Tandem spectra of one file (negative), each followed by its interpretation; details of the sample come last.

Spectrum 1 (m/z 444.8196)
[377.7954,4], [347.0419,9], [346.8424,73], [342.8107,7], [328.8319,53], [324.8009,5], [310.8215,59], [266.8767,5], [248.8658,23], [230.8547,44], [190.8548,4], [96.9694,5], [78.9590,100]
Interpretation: Reads as inorganic or metal-containing ion. Retention 9.3 min. Energy setting: 57.

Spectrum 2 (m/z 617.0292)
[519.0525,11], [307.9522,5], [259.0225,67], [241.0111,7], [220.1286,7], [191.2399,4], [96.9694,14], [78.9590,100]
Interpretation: Tentative formulas, best first: C21H18N2O18P- (86% of fragment height). Neutral losses: H3PO4 to 519.0525. Retention 9.6 min. Energy setting: 57.

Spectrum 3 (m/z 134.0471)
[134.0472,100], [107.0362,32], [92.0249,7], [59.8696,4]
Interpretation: Composition C5H4N5-; not identified further. Possibly formed in the source. Retention 9.8 min. Energy setting: 57.
Peak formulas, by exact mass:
134.0472 precursor
107.0362 C4H3N4- loss of HCN
92.0249 C4H2N3- loss of CH2N2

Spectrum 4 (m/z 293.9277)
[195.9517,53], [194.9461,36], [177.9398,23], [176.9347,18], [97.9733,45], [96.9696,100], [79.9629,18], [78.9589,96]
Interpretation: Reads as inorganic or metal-containing ion. Retention 9.2 min. Energy setting: 57.

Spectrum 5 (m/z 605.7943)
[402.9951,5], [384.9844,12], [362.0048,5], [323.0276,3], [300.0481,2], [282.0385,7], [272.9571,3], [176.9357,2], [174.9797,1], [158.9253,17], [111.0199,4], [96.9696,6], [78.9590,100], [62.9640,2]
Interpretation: Reads as inorganic or metal-containing ion. The spectrum may be mixed. Retention 9.9 min. Energy setting: 57.

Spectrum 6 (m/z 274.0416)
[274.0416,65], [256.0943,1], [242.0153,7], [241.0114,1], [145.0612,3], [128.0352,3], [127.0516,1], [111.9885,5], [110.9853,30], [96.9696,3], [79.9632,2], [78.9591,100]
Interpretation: C7H14O9P-; most likely C7H15O9P as [M-H]-. No structure assigned. The selected precursor is its M+1 isotope peak. Retention 9.6 min. Energy setting: 57.

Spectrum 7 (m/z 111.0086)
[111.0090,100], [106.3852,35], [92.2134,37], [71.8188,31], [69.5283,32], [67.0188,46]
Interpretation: Composition C5H3O3-; not identified further. A better scan would help confirm this. Retention 9.7 min. Energy setting: 57.

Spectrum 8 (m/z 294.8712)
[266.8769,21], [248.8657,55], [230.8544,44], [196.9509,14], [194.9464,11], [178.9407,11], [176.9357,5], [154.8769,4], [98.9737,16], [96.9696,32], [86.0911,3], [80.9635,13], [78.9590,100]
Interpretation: Reads as inorganic or metal-containing ion. The spectrum may be mixed. Retention 9.3 min. Energy setting: 57.

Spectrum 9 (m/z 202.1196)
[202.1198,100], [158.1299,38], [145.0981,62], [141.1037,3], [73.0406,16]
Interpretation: Likely GK dipeptide, NCCCCC(NC(=O)CN)C(=O)O or a close isomer (C8H17N3O3, [M-H]-). Retention 9.8 min. Energy setting: 57.
Peak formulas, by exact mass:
202.1198 precursor
158.1299 C7H16N3O- loss of CO2
145.0981 C6H13N2O2- loss of C2H3NO
141.1037 C7H13N2O- loss of CH3NO2
73.0406 C2H5N2O-
Candidates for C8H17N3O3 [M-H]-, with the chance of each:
GK dipeptide, NCCCCC(NC(=O)CN)C(=O)O 0.72
N(6)-glycyl-lysine, NCC(=O)NCCCCC(N)C(=O)O 0.03
not listed 0.25

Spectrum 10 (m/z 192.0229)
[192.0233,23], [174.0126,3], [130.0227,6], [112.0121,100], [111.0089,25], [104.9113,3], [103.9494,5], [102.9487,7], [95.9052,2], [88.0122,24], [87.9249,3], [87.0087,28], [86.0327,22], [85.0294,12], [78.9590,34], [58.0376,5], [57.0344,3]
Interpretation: Composition C6H7O7-; not identified further. The selected precursor is its M+1 isotope peak. Retention 9.7 min. Energy setting: 57.

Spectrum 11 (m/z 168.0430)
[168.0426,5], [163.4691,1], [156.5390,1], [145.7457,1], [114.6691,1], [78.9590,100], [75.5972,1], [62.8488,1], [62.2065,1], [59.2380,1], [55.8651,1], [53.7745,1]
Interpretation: C4H11NO4P-; most likely C4H12NO4P as [M-H]-. No structure assigned. A better scan would help confirm this. Retention 9.8 min. Energy setting: 57.
Peak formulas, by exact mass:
168.0426 precursor
78.9590 O3P- loss of C4H11NO
Candidates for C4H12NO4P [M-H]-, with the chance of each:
Demanyl phosphate, CN(C)CCOP(=O)(O)O 0.28
3-aminobutan-2-yl dihydrogen phosphate, CC(N)C(C)OP(=O)(O)O 0.09
2-(ethylamino)ethyl dihydrogen phosphate, CCNCCOP(=O)(O)O 0.06
not listed 0.57

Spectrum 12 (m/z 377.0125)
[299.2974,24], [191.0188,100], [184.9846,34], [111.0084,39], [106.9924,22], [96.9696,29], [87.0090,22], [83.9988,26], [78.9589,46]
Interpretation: Not annotated. Retention 9.9 min. Energy setting: 57.

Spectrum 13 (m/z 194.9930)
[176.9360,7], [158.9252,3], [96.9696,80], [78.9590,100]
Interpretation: Reads as inorganic or metal-containing ion. The spectrum may be mixed. Retention 9.2 min. Energy setting: 57.

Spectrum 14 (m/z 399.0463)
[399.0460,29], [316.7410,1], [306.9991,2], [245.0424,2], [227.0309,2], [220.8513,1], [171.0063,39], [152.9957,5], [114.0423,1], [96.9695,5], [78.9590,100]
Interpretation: Tentatively bis(glycerophospho)glycerol, O=P(O)(OCC(O)CO)OCC(O)COP(=O)(O)OCC(O)CO (C9H22O13P2, [M-H]-). Retention 9.8 min. Energy setting: 57.
Peak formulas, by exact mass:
399.0460 precursor
171.0063 C3H8O6P-
152.9957 C3H6O5P-
96.9695 H2O4P-
78.9590 O3P-
Candidates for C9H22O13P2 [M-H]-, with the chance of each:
bis(glycerophospho)glycerol, O=P(O)(OCC(O)CO)OCC(O)COP(=O)(O)OCC(O)CO 0.68
O=P(O)(OCC(O)CO)OP(=O)(OCC(O)CO)OCC(O)CO 0.06
not listed 0.26

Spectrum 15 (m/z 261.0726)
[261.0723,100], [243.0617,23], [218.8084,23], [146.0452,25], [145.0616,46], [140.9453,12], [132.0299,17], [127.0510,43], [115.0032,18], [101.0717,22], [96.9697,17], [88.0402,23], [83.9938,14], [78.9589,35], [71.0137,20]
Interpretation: [M-H]- of C9H14N2O7; a weak lead is NC(CCC(=O)O)C(=O)NC(CC(=O)O)C(=O)O or something close to it. Class: Carboxylic acids and derivatives. Retention 9.3 min. Energy setting: 57.
Peak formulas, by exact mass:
261.0723 precursor
243.0617 C9H11N2O6- loss of H2O
146.0452 C5H8NO4-
145.0616 C5H9N2O3-
132.0299 C4H6NO4-
127.0510 C5H7N2O2-
115.0032 C4H3O4-
101.0717 C4H9N2O-
88.0402 C3H6NO2-
71.0137 C3H3O2-
Candidates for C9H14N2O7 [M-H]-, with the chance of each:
NC(CCC(=O)O)C(=O)NC(CC(=O)O)C(=O)O 0.57
Glutamylaspartate, NC(CCC(=O)NC(CC(=O)O)C(=O)O)C(=O)O 0.16
not listed 0.27

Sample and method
Organism: Homo sapiens
Acquired on: Thermo Q Exactive HF hybrid Orbitrap
Run details: strain: A549; time: 4 days; material: A549 cells; treatment: mock infection (DMEM only); genotype: Human
Title: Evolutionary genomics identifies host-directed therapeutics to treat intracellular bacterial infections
